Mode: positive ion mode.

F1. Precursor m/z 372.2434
high:
372.243 [C25H30N3+ (precursor)]
mid:
356.211 [C24H26N3+ (CH4 lost)]
low:
81.069 [C6H9+], 95.085, 105.069, 107.084, 119.085 [C9H11+], 145.101 [C11H13+], 251.154 [C17H19N2+], 328.191, 355.263, 357.215
Interpretation: [M]+ of C25H30N3, probably Gentian violet cation, CN(C)c1ccc(C(=C2C=CC(=[N+](C)C)C=C2)c2ccc(N(C)C)cc2)cc1. Likely class: Benzene and substituted derivatives. RT = 2.8 min.
Candidates, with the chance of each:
Gentian violet cation, CN(C)c1ccc(C(=C2C=CC(=[N+](C)C)C=C2)c2ccc(N(C)C)cc2)cc1 as [M]+, p=0.84
methylrosaniline, CN(C)c1ccc(C(O)(c2ccc(N(C)C)cc2)c2ccc(N(C)C)cc2)cc1 as [M+H-H2O]+, p=0.04
other, p=0.12

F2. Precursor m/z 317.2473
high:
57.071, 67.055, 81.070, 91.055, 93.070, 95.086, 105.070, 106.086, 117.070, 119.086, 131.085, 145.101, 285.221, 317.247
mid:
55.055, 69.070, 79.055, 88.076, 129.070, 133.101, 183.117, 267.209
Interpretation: Mass differences fit CH4O to 285.221. Small ions: 145.101 C11H13+, 133.101 C10H13+, 131.085 C10H11+, 129.070 C10H9+, 119.086 C9H11+, 117.070 C9H9+, 106.086 C4H12NO2+, 105.070 C8H9+, 95.086 C7H11+, 93.070 C7H9+, 91.055 C7H7+, 88.076 C4H10NO+, 81.070 C6H9+, 79.055 C6H7+, 69.070 C5H9+, 67.055 C5H7+, 57.071 C4H9+, 55.055 C4H7+. No formula scored well. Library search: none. RT = 3.2 min

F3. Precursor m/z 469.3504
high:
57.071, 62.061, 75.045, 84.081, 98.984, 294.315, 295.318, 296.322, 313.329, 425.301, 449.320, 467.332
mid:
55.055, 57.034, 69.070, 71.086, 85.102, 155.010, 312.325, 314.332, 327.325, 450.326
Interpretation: Small ions: 85.102 C6H13+, 84.081 C5H10N+, 75.045 C3H7O2+, 71.086 C5H11+, 69.070 C5H9+, 62.061 C2H8NO+, 57.071 C4H9+, 57.034 C3H5O+, 55.055 C4H7+. No formula scored well. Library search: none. RT = 3.1 min

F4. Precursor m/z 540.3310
high:
86.097 [C5H12N+], 104.107 [C5H14NO+], 125.000 [C2H6O4P+], 184.073 [C5H15NO4P+]
mid:
56.050 [C3H6N+], 57.071 [C4H9+], 60.081 [C3H10N+], 88.040 [C3H6NO2+], 98.984 [H4O4P+], 102.055 [C4H8NO2+], 355.320 [C22H43O3+], 538.386
low:
71.074, 71.086 [C5H11+], 87.100, 105.111, 106.050 [C3H8NO3+], 155.010 [C3H8O5P+], 185.077, 341.304, 520.376
Interpretation: A weak lead: LPS 19:0, C25H50NO9P, [M+H]+. RT = 3.1 min

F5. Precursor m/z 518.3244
high:
86.097 [C5H12N+], 104.107 [C5H14NO+], 184.073 [C5H15NO4P+]
mid:
60.081 [C3H10N+], 125.000 [C2H6O4P+], 518.324 [C26H49NO7P+ (precursor)]
low:
71.074, 185.077
Interpretation: C26H49NO7P+; most likely C26H48NO7P as [M+H]+. No structure assigned. Likely class: Glycerophospholipids. RT = 2.8 min

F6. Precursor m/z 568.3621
high:
86.097 [C5H12N+], 104.107 [C5H14NO+]
mid:
60.081 [C3H10N+], 125.000 [C2H6O4P+], 184.073 [C5H15NO4P+], 383.351 [C24H47O3+], 566.454
low:
57.071 [C4H9+], 60.045 [C2H6NO+], 71.074, 71.086 [C5H11+], 88.040 [C3H6NO2+], 98.984 [H4O4P+], 105.111, 106.050 [C3H8NO3+], 425.397
Interpretation: Tentative composition C27H55NO9P+. Likely class: Glycerophospholipids. RT = 3.4 min

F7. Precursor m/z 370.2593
high:
55.055 [C4H7+], 67.055 [C5H7+], 69.070 [C5H9+], 79.055 [C6H7+], 81.070 [C6H9+], 91.055 [C7H7+], 93.070 [C7H9+], 95.086 [C7H11+], 105.070 [C8H9+], 107.086 [C8H11+], 109.101 [C8H13+], 117.070 [C9H9+], 119.086 [C9H11+], 131.085 [C10H11+], 133.101 [C10H13+], 135.117 [C10H15+], 145.101 [C11H13+], 147.117 [C11H15+], 161.132 [C12H17+], 233.153, 299.200 [C20H27O2+ (H9NO3 lost)], 353.247
Interpretation: C20H36NO5+; most likely C20H32O5 as [M+NH4]+. No structure assigned. RT = 2.7 min.
Candidates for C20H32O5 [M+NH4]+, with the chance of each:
Prostaglandin H2, CCCCCC(O)C=CC1C2CC(OO2)C1CC=CCCCC(=O)O, p=0.32
14-deoxy-17-hydroxyandrographolide, CC1(CO)C(O)CCC2(C)C(CCC3=CCOC3=O)C(CO)CCC12, p=0.08
CC1CCC2C(C)(CO)C(O)CCC2(C)C12CCC1(COC(=O)C1)O2, p=0.04
other, p=0.56

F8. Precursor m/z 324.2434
high:
324.243 [C21H30N3+ (precursor)]
mid:
175.123 [C11H15N2+ (*C(=N)c1ccc(N(CC)CC)cc1)], 280.180 [C18H22N3+ (C3H8 lost)]
low:
95.086 [C7H11+], 121.089, 122.097 [C8H12N+], 148.112 [C10H14N+ (*c1ccc(N(CC)CC)cc1)], 150.128 [C10H16N+ (*c1ccc(N(CC)CC)cc1)], 176.126, 281.183, 294.196 [C19H24N3+ (C2H6 lost)]
Interpretation: [M+H]+ of C21H29N3, probably 4-[4-(diethylamino)benzenecarboximidoyl]-N,N-diethylaniline, CCN(CC)c1ccc(C(=N)c2ccc(N(CC)CC)cc2)cc1. Likely class: Benzene and substituted derivatives. RT = 2.7 min.
Candidates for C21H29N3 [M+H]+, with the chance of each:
4-[4-(diethylamino)benzenecarboximidoyl]-N,N-diethylaniline, CCN(CC)c1ccc(C(=N)c2ccc(N(CC)CC)cc2)cc1, p=0.72
4-[[4-(diethylamino)phenyl]iminomethyl]-N,N-diethylaniline, CCN(CC)c1ccc(C=Nc2ccc(N(CC)CC)cc2)cc1, p=0.03
other, p=0.25

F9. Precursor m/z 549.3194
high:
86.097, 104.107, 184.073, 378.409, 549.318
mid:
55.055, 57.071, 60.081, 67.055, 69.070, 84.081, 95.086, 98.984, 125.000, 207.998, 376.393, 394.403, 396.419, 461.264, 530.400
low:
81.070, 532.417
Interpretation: Small ions: 104.107 C5H14NO+, 95.086 C7H11+, 86.097 C5H12N+, 84.081 C5H10N+, 81.070 C6H9+, 69.070 C5H9+, 67.055 C5H7+, 60.081 C3H10N+, 57.071 C4H9+, 55.055 C4H7+. No formula scored well. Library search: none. RT = 3.5 min

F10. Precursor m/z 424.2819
high:
85.029 [C4H5O2+], 252.268 [C17H34N+], 270.278, 406.271 [C20H41NO5P+ (H2O lost)], 424.281 [C20H43NO6P+ (precursor)]
mid:
55.055 [C4H7+], 69.070 [C5H9+], 84.081 [C5H10N+], 253.271
low:
56.050 [C3H6N+], 57.071 [C4H9+], 60.081 [C3H10N+], 81.070 [C6H9+], 83.086 [C6H11+], 97.101 [C7H13+], 155.010 [C3H8O5P+], 271.283, 407.275
Interpretation: A weak lead: LPE O-15:1, C20H42NO6P, [M+H]+. RT = 2.9 min

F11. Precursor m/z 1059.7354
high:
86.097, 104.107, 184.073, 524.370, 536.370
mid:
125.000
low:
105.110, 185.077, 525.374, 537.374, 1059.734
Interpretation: Small ions: 104.107 C5H14NO+, 86.097 C5H12N+. No formula scored well. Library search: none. RT = 3.0 min

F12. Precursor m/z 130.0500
high:
84.045 [C4H6NO+ (CH2O2 lost)], 86.097
mid:
130.050 [C5H8NO3+ (precursor)]
low:
84.081, 85.048, 90.055
Interpretation: Likely Pyroglutamic acid, O=C1CCC(C(=O)O)N1 or a close isomer (C5H7NO3, [M+H]+). Likely class: Carboxylic acids and derivatives. RT = 3.3 min.
Candidates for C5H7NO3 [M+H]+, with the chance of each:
Pyroglutamic acid, O=C1CCC(C(=O)O)N1, p=0.39
4-hydroxy-2,3-dihydro-1H-pyrrole-2-carboxylic acid, O=C(O)C1CC(O)=CN1, p=0.03
other, p=0.58

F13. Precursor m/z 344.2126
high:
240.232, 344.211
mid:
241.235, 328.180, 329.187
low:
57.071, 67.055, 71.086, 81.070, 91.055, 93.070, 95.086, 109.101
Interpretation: Tentative composition C23H26N3+. A better scan would help confirm this. RT = 2.7 min

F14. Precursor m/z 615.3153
high:
202.084, 313.151, 325.151, 615.314 [C33H44N4NaO6+ (precursor)]
mid:
146.057 [C7H9NNaO+], 314.155, 315.167 [C13H23N4O5+]
low:
70.066 [C4H8N+], 84.081 [C5H10N+], 86.097 [C5H12N+], 184.073 [C10H11NNaO+], 188.068 [C9H11NNaO2+], 190.084 [C9H13NNaO2+], 203.087, 326.154
Interpretation: [M+Na]+ of C33H44N4O6, probably Urobilinogen, CCC1=C(C)C(Cc2[nH]c(Cc3[nH]c(CC4NC(=O)C(C)=C4CC)c(C)c3CCC(=O)O)c(CCC(=O)O)c2C)NC1=O. Likely class: Tetrapyrroles and derivatives. RT = 2.7 min.
Candidates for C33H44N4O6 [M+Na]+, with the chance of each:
Urobilinogen, CCC1=C(C)C(Cc2[nH]c(Cc3[nH]c(CC4NC(=O)C(C)=C4CC)c(C)c3CCC(=O)O)c(CCC(=O)O)c2C)NC1=O, p=0.72
CCC1=C(C)C(Cc2[nH]c(Cc3[nH]c(CC4NC(=O)C(CC)=C4C)c(C)c3CCC(=O)O)c(CCC(=O)O)c2C)NC1=O, p=0.08
other, p=0.20

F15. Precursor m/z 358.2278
high:
358.227 [C24H28N3+ (precursor)]
mid:
342.196 [C23H24N3+ (CH4 lost)], 343.201
low:
67.054 [C5H7+], 81.069 [C6H9+], 91.055 [C7H7+], 93.069, 95.085 [C7H11+], 105.070 [C8H9+], 107.085, 119.086 [C9H11+], 161.133 [C12H17+], 222.115, 237.138 [C16H17N2+], 314.176, 344.205, 356.267
Interpretation: Tentative composition C24H28N3+. RT = 2.7 min.
Candidates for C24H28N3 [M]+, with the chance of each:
CNc1ccc(C(=C2C=CC(=[N+](C)C)C=C2)c2ccc(N(C)C)cc2)cc1, p=0.30
other, p=0.70

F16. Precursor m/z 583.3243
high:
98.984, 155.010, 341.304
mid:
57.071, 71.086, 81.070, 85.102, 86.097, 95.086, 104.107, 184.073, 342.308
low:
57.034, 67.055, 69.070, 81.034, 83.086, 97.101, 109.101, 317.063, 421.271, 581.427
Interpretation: Small ions: 109.101 C8H13+, 104.107 C5H14NO+, 97.101 C7H13+, 95.086 C7H11+, 86.097 C5H12N+, 85.102 C6H13+, 83.086 C6H11+, 81.070 C6H9+, 81.034 C5H5O+, 71.086 C5H11+, 69.070 C5H9+, 67.055 C5H7+, 57.071 C4H9+, 57.034 C3H5O+. No formula scored well. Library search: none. RT = 3.2 min

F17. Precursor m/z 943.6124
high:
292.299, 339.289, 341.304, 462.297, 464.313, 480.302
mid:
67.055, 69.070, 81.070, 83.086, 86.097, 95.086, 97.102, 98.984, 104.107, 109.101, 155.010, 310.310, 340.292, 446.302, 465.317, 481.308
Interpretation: Small ions: 109.101 C8H13+, 104.107 C5H14NO+, 97.102 C7H13+, 95.086 C7H11+, 86.097 C5H12N+, 83.086 C6H11+, 81.070 C6H9+, 69.070 C5H9+, 67.055 C5H7+. No formula scored well. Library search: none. RT = 3.0 min

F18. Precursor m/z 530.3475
high:
133.101 [C10H13+]
mid:
57.071 [C4H9+], 67.055 [C5H7+], 69.070 [C5H9+], 81.070 [C6H9+], 85.065 [C5H9O+], 88.040, 91.054 [C7H7+], 95.086 [C7H11+], 98.984, 104.107, 134.105, 149.096 [C10H13O+], 171.101 [C9H15O3+], 176.992, 189.112 [C9H17O4+], 195.003, 342.307, 343.310
low:
71.086 [C5H11+], 79.055 [C6H7+], 106.050
Interpretation: Tentative composition C31H48NO6+. RT = 3.2 min

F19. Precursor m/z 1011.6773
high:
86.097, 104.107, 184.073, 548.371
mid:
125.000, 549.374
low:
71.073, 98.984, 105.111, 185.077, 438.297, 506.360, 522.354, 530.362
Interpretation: Small ions: 104.107 C5H14NO+, 86.097 C5H12N+. No formula scored well. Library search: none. RT = 3.0 min

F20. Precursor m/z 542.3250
high:
86.097 [C5H12N+], 104.107 [C5H14NO+], 184.073
mid:
60.081 [C3H10N+], 125.000
low:
185.077, 542.324 [C26H50NNaO7P+ (precursor)]
Interpretation: Tentative composition C26H50NNaO7P+. This ion alone may not settle the call. RT = 2.8 min

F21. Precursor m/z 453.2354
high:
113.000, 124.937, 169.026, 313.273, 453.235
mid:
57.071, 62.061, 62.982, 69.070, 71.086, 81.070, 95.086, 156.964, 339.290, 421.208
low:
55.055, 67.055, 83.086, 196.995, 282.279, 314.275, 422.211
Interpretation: Mass differences fit CH4O to 421.208. Small ions: 95.086 C7H11+, 83.086 C6H11+, 81.070 C6H9+, 71.086 C5H11+, 69.070 C5H9+, 67.055 C5H7+, 62.061 C2H8NO+, 57.071 C4H9+, 55.055 C4H7+. No formula scored well. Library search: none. RT = 3.5 min

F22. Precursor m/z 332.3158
high:
270.279 [C17H36NO+ (C2H6O2 lost)], 332.315 [C19H42NO3+ (precursor)]
mid:
57.071 [C4H9+], 70.066, 88.076, 102.092
low:
55.055 [C4H7+], 67.055 [C5H7+], 69.070 [C5H9+], 71.086 [C5H11+], 79.055 [C6H7+], 81.070 [C6H9+], 85.102 [C6H13+], 91.055 [C7H7+], 93.070 [C7H9+], 95.086 [C7H11+], 105.070 [C8H9+], 107.086 [C8H11+], 109.101 [C8H13+], 271.282, 314.085, 315.195
Interpretation: Tentative composition C19H42NO3+. RT = 2.8 min

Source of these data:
Sample origin: Mus musculus
Instrument: Q Exactive Plus
Preparation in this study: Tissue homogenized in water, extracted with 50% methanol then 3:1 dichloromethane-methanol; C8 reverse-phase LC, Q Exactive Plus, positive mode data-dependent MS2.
Sample: time: 10 days of treatment; treatment: carnitine; material: large intestine tissue; health: acute Chagas disease (T. cruzi infected); intestine segment position: C
Project: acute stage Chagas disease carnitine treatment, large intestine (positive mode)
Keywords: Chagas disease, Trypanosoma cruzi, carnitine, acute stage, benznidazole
